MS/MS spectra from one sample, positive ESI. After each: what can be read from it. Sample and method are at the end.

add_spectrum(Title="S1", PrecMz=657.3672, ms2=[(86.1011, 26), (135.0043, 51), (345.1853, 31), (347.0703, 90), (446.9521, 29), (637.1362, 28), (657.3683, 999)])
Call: Tentative composition C28H58NaO15+. This ion alone may not settle the call. Eluted at 247 s.

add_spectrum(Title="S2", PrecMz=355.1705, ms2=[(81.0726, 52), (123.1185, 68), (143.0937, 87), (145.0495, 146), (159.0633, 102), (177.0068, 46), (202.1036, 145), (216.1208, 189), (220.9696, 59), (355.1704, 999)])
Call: Tentative composition C16H28NaO7+. A better scan would help confirm this. Eluted at 252 s.

add_spectrum(Title="S3", PrecMz=633.1791, ms2=[(153.0181, 16, "C7H5O4+"), (303.0844, 84), (304.0863, 14), (325.0670, 28), (331.0977, 117), (332.1023, 15), (476.1125, 17), (483.1092, 43), (487.1199, 14, "C22H24NaO11+ (loss of C6H10O4)"), (633.1785, 999, "C28H34NaO15+ (precursor)")])
Call: [M+Na]+ of C28H34O15; probably Neohesperidin, COc1ccc(C2CC(=O)c3c(O)cc(OC4OC(CO)C(O)C(O)C4OC4OC(C)C(O)C(O)C4O)cc3O2)cc1O or a near isomer. Class: Flavonoids. Eluted at 253 s.
Chance of each structure for C28H34O15 [M+Na]+: 10% Neohesperidin, COc1ccc(C2CC(=O)c3c(O)cc(OC4OC(CO)C(O)C(O)C4OC4OC(C)C(O)C(O)C4O)cc3O2)cc1O | 6% Hesperidin, COc1ccc(C2CC(=O)c3c(O)cc(OC4OC(COC5OC(C)C(O)C(O)C5O)C(O)C(O)C4O)cc3O2)cc1O | 6% COc1cc(C2CC(=O)c3c(O)cc(OC4OC(CO)C(O)C(O)C4OC4OC(C)C(O)C(O)C4O)cc3O2)ccc1O | 6% COc1ccc(C=CC(=O)c2c(O)cc(OC3OC(CO)C(O)C(O)C3OC3OC(C)C(O)C(O)C3O)cc2O)cc1O | 4% Clematin, COc1cc(C2CC(=O)c3c(O)cc(OC4OC(COC5OC(C)C(O)C(O)C5O)C(O)C(O)C4O)cc3O2)ccc1O | 68% something else

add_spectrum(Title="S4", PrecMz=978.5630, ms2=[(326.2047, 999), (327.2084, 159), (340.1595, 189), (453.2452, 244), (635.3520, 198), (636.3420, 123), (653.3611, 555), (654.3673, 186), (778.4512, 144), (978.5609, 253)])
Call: C45H76N11O13+; most likely C45H75N11O13 as [M+H]+. No structure assigned. Eluted at 261 s.

add_spectrum(Title="S5", PrecMz=735.2855, ms2=[(203.0493, 301), (244.1288, 366), (451.2071, 357), (511.2291, 410), (512.2325, 152), (555.2179, 605, "C28H36NaO10+ (loss of C6H12O6)"), (573.2305, 153, "C28H38NaO11+ (loss of C6H10O5)"), (644.0078, 142), (691.2935, 282, "C33H48NaO14+ (loss of CO2)"), (735.2856, 999, "C34H48NaO16+ (precursor)")])
Call: [M+Na]+ of C34H48O16; a weak lead is Nomilinic acid glycoside, CC(=O)OC(CC(=O)O)C1(C)C(C(C)(C)O)CC(=O)C2(C)C1CCC(C)(C(OC1OC(CO)C(O)C(O)C1O)c1ccoc1)C21OC1C(=O)O or something close to it. Eluted at 266 s.
Chance of each structure for C34H48O16 [M+Na]+: 14% Nomilinic acid glycoside, CC(=O)OC(CC(=O)O)C1(C)C(C(C)(C)O)CC(=O)C2(C)C1CCC(C)(C(OC1OC(CO)C(O)C(O)C1O)c1ccoc1)C21OC1C(=O)O | 86% something else

add_spectrum(Title="S6", PrecMz=311.0786, ms2=[(92.0522, 172, "C3H10NS+"), (108.0460, 371), (154.0604, 105, "C6H8N3O2+ (*Nc1cc(OC)nc(OC)n1)"), (155.0675, 71), (156.0104, 375, "C6H6NO2S+ (*S(=O)(=O)c1ccc(N)cc1)"), (156.0760, 999, "C6H10N3O2+ (*Nc1cc(OC)nc(OC)n1)"), (173.0572, 87, "C6H9N2O4+ (loss of C6H6N2S)"), (218.0209, 89), (245.1007, 122, "C12H13N4O2+ (loss of H2O2S)"), (311.0784, 184, "C12H15N4O4S+ (precursor)")])
Call: [M+H]+ of C12H14N4O4S, probably Sulfadimethoxine, COc1cc(NS(=O)(=O)c2ccc(N)cc2)nc(OC)n1. Class: Benzene and substituted derivatives. Eluted at 274 s.
Chance of each structure for C12H14N4O4S [M+H]+: 79% Sulfadimethoxine, COc1cc(NS(=O)(=O)c2ccc(N)cc2)nc(OC)n1 | 9% sulphamoprine, COc1cc(OC)nc(NS(=O)(=O)c2ccc(N)cc2)n1 | 5% Sulfadoxine, COc1ncnc(NS(=O)(=O)c2ccc(N)cc2)c1OC | 7% something else

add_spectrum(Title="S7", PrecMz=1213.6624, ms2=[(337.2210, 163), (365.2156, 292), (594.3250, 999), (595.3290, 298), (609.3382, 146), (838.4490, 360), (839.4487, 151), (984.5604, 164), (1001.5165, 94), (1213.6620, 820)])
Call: Tentative composition C61H89N12O14+. Eluted at 279 s.

add_spectrum(Title="S8", PrecMz=685.4288, ms2=[(86.0997, 785), (120.0818, 999, "C8H10N+"), (211.1421, 338), (295.1640, 603), (307.1581, 369), (371.1865, 777), (371.6903, 604), (406.7056, 779), (480.2392, 440), (613.3126, 488)])
Call: Tentative composition C36H57N6O7+. A better scan would help confirm this. Eluted at 292 s.
Chance of each structure for C36H56N6O7 [M+H]+: 18% CCC(C)C(NC(=O)C(NC(=O)C1CCCN1C(=O)C(Cc1ccccc1)NC(=O)C1CCCN1)C(C)CC)C(=O)NC(C(=O)O)C(C)C | 82% something else

add_spectrum(Title="S9", PrecMz=666.3127, ms2=[(129.0706, 324, "C10H9+"), (131.0859, 540, "C10H11+"), (139.0393, 581, "C7H7O3+"), (145.1006, 360, "C11H13+"), (157.1005, 735, "C12H13+"), (159.1160, 444, "C12H15+"), (183.1152, 537, "C14H15+"), (243.1353, 603, "C16H19O2+"), (245.1108, 999), (485.2158, 377, "C27H33O8+ (loss of C6H15NO5)")])
Call: Tentative composition C33H48NO13+. A better scan would help confirm this. Eluted at 298 s.

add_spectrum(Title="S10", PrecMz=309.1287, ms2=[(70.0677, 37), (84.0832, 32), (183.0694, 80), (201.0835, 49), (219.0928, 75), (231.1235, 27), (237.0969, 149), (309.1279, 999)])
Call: Tentative formulas, best first: C12H25N2O3S2+ (78% of fragment height). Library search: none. Eluted at 349 s.

add_spectrum(Title="S11", PrecMz=518.3235, ms2=[(86.0967, 92, "C5H12N+"), (104.1092, 190), (125.0024, 75), (146.9803, 133), (184.0719, 999, "C5H15NO4P+"), (185.0757, 65), (311.2476, 52), (518.3173, 177, "C26H49NO7P+ (precursor)")])
Call: C26H49NO7P+; most likely C26H48NO7P as [M+H]+. No structure assigned. Eluted at 396 s.

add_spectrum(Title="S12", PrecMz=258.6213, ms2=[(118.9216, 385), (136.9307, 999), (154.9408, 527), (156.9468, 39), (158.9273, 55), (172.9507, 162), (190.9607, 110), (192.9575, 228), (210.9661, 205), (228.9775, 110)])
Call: Likely inorganic or metal-containing ion. Eluted at 411 s.

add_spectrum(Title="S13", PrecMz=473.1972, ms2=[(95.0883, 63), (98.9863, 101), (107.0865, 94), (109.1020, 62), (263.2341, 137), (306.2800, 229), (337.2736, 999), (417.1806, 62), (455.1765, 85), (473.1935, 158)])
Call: Fragments with one fitting formula: 109.1020 C8H13+, 107.0865 C8H11+. No confident formula. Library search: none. Eluted at 412 s.

add_spectrum(Title="S14", PrecMz=573.3041, ms2=[(95.0877, 32), (98.9856, 46, "H4O4P+"), (129.1049, 56), (155.0106, 149), (184.0727, 50), (313.2724, 999, "C19H37O3+"), (314.2742, 170)])
Call: Probably LPI 16:0, C25H49O12P, as [M+H]+. Eluted at 414 s.

add_spectrum(Title="S15", PrecMz=506.2873, ms2=[(81.0713, 76, "C6H9+"), (95.0889, 101), (109.1024, 90, "C8H13+"), (121.1013, 75, "C9H13+"), (135.1167, 78, "C10H15+"), (332.2956, 161, "C22H38NO+ (loss of C2H7O7P)"), (363.2877, 999, "C23H39O3+ (loss of CH6NO5P)"), (364.2926, 243), (365.2657, 665, "C22H37O4+ (loss of C2H8NO4P)"), (366.2672, 156)])
Call: Tentative composition C24H45NO8P+. Eluted at 425 s.

add_spectrum(Title="S16", PrecMz=504.3073, ms2=[(95.0873, 102), (120.9671, 338, "C2H2O4P+"), (164.0073, 478), (195.0026, 208), (313.2737, 85, "C19H37O3+ (loss of C6H10NO4P)"), (339.2869, 999, "C21H39O3+ (loss of C4H8NO4P)"), (340.2904, 175), (363.2871, 201, "C23H39O3+ (loss of C2H8NO4P)"), (459.2456, 525, "C23H40O7P+ (loss of C2H7N)"), (460.2498, 125)])
Call: Ion formula C25H47NO7P+; adduct and structure open. A better scan would help confirm this. Eluted at 426 s.

add_spectrum(Title="S17", PrecMz=526.3118, ms2=[(124.9999, 48, "C2H6O4P+"), (155.0089, 80, "C3H8O5P+"), (173.0197, 110, "C3H10O6P+"), (184.0717, 999, "C5H15NO4P+"), (185.0756, 57), (267.2675, 40), (301.1417, 54, "C11H26O7P+"), (341.3030, 424, "C21H41O3+ (loss of C3H8NO6P)"), (342.3077, 83), (354.2976, 64, "C21H40NO3+ (loss of C3H9O6P)")])
Call: Probably LPS 18:0, C24H48NO9P, as [M+H]+. Eluted at 456 s.

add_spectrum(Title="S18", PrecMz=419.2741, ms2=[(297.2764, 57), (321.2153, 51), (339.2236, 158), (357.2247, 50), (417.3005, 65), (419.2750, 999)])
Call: Tentative composition C23H40NaO5+. This ion alone may not settle the call. Eluted at 469 s.

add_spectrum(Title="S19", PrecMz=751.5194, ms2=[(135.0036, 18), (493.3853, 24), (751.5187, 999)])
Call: Tentative composition C37H76NaO13+. This ion alone may not settle the call. Eluted at 480 s.

add_spectrum(Title="S20", PrecMz=429.3165, ms2=[(283.1539, 47), (311.2902, 192, "C20H39O2+ (loss of C4H6O4)"), (429.3153, 999, "C24H45O6+ (precursor)")])
Call: C24H45O6+; most likely C24H44O6 as [M+H]+. No structure assigned. A better scan would help confirm this. Eluted at 482 s.
Chance of each structure for C24H44O6 [M+H]+: 12% CCCCCC=CCC=CCCCCCCCC(=O)OCC(O)COCC(O)CO (in silico) | 8% CCCCCC=CCC=CCCCCCCCC(=O)OCC(CO)OCC(O)CO | 80% something else

add_spectrum(Title="S21", PrecMz=400.3772, ms2=[(283.2615, 32), (311.2917, 999, "C20H39O2+ (loss of C4H11NO)"), (312.2938, 290), (400.3763, 139, "C24H50NO3+ (precursor)")])
Call: Tentative composition C24H50NO3+. Eluted at 508 s.
Chance of each structure for C24H50NO3 [M]+: 45% 2-hydroxyethyl-dimethyl-(2-octadecanoyloxyethyl)azanium, CCCCCCCCCCCCCCCCCC(=O)OCC[N+](C)(C)CCO | 55% something else

add_spectrum(Title="S22", PrecMz=475.2968, ms2=[(135.0033, 113), (175.0122, 42), (251.0439, 968, "C12H12O4P+"), (252.0512, 81), (307.1065, 999, "C16H20O4P+ (loss of C12H24)"), (308.1083, 172), (363.1704, 580, "C20H28O4P+ (loss of C8H16)"), (364.1730, 106), (419.2353, 63, "C24H36O4P+ (loss of C4H8)"), (473.3430, 95)])
Call: C28H44O4P+; most likely C28H43O4P as [M+H]+. No structure assigned. Class: Organic phosphoric acids and derivatives. Eluted at 511 s.
Chance of each structure for C28H43O4P [M+H]+: 30% bis(2,4-ditert-butylphenyl) hydrogen phosphate, CC(C)(C)c1ccc(OP(=O)(O)Oc2ccc(C(C)(C)C)cc2C(C)(C)C)c(C(C)(C)C)c1 | 7% bis(2,6-ditert-butylphenyl) hydrogen phosphate, CC(C)(C)c1cccc(C(C)(C)C)c1OP(=O)(O)Oc1c(C(C)(C)C)cccc1C(C)(C)C | 4% CC(C)(C)CC(C)(C)c1ccc(OP(=O)(O)Oc2ccc(C(C)(C)CC(C)(C)C)cc2)cc1 | 3% bis(3,5-ditert-butylphenyl) hydrogen phosphate, CC(C)(C)c1cc(OP(=O)(O)Oc2cc(C(C)(C)C)cc(C(C)(C)C)c2)cc(C(C)(C)C)c1 | 56% something else

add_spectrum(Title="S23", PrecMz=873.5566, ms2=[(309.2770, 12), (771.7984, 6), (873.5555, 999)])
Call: Tentative composition C46H83NO12P+. What was isolated is the M+1 isotope of that ion. Eluted at 536 s.

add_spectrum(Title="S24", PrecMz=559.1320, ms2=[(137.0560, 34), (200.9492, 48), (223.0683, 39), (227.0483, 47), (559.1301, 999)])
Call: Likely siloxane background ion. A better scan would help confirm this. Eluted at 546 s.

add_spectrum(Title="S25", PrecMz=613.4277, ms2=[(256.2320, 51), (283.2608, 168, "C18H35O2+"), (284.2672, 39), (613.4292, 999, "C32H62NaO9+ (precursor)")])
Call: C32H62NaO9+; most likely C32H62O9 as [M+Na]+. No structure assigned. This ion alone may not settle the call. Eluted at 549 s.

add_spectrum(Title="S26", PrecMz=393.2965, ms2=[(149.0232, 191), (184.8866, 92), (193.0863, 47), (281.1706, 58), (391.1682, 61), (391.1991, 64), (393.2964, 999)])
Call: Ion formula C22H42NaO4+; adduct and structure open. A better scan would help confirm this. Eluted at 591 s.

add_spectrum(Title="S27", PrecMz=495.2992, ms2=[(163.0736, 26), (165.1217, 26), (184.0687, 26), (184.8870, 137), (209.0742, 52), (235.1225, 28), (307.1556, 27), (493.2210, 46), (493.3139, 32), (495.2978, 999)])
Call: Ion formula C29H45NaO3P+; adduct and structure open. This ion alone may not settle the call. Eluted at 594 s.

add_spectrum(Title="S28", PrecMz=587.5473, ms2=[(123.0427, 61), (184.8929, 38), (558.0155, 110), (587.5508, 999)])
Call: Ion formula C36H72N2NaO2+; adduct and structure open. This ion alone may not settle the call. Eluted at 603 s.

add_spectrum(Title="S29", PrecMz=565.5667, ms2=[(281.2923, 217, "C18H37N2+"), (282.2770, 999, "C18H36NO+"), (283.2817, 188), (299.3032, 239, "C18H39N2O+"), (309.3257, 168, "C20H41N2+"), (310.3080, 947, "C20H40NO+"), (311.3126, 201), (327.3347, 184, "C20H43N2O+"), (328.3340, 48), (565.5645, 93, "C36H73N2O2+ (precursor)")])
Call: [M+H]+ of C36H72N2O2; a weak lead is N-[2-(hexadecanoylamino)ethyl]octadecanamide, CCCCCCCCCCCCCCCCCC(=O)NCCNC(=O)CCCCCCCCCCCCCCC or something close to it. Class: Fatty Acyls. Eluted at 608 s.
Chance of each structure for C36H72N2O2 [M+H]+: 43% N-[2-(hexadecanoylamino)ethyl]octadecanamide, CCCCCCCCCCCCCCCCCC(=O)NCCNC(=O)CCCCCCCCCCCCCCC | 57% something else

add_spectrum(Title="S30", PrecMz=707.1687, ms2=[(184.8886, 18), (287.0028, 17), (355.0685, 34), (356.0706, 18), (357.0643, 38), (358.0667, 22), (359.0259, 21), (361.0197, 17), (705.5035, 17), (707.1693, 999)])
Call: Likely siloxane background ion. A better scan would help confirm this. Eluted at 610 s.

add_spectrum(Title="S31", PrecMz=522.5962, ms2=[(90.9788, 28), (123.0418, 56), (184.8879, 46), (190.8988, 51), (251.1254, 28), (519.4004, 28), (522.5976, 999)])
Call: Tentative composition C36H76N+. Eluted at 626 s.

add_spectrum(Title="S32", PrecMz=521.3810, ms2=[(123.0407, 544, "C5H8NaO2+"), (190.8994, 264), (237.1053, 467), (243.1566, 295), (335.1862, 423, "C17H28NaO5+ (loss of C12H26O)"), (349.1961, 312, "C18H30NaO5+ (loss of C11H24O)"), (519.2609, 365), (519.2958, 322), (519.3423, 513), (521.3807, 999, "C29H54NaO6+ (precursor)")])
Call: C29H54NaO6+; most likely C29H54O6 as [M+Na]+. No structure assigned. Class: Glycerolipids. A better scan would help confirm this. Eluted at 661 s.

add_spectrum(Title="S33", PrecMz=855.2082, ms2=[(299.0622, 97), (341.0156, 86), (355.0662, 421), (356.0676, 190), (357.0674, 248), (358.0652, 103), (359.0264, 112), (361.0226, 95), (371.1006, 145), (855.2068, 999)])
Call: Likely siloxane background ion. A better scan would help confirm this. Eluted at 668 s.

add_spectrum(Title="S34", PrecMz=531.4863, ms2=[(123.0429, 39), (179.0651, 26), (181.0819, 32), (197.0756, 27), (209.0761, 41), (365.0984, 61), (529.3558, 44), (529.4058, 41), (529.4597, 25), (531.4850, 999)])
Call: Ion formula C32H64N2NaO2+; adduct and structure open. This ion alone may not settle the call. Eluted at 683 s.

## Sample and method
Source given for the study: food metagenome
Mass spectrometer: maXis
Study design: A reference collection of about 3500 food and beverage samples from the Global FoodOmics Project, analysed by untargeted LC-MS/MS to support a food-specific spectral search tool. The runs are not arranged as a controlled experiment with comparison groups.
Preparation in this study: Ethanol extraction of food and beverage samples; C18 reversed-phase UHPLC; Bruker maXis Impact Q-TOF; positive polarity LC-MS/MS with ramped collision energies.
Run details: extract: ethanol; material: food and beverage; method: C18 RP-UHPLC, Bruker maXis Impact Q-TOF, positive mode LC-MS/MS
Study: Global Foodomics dataset 3500
Keywords: food
Accession: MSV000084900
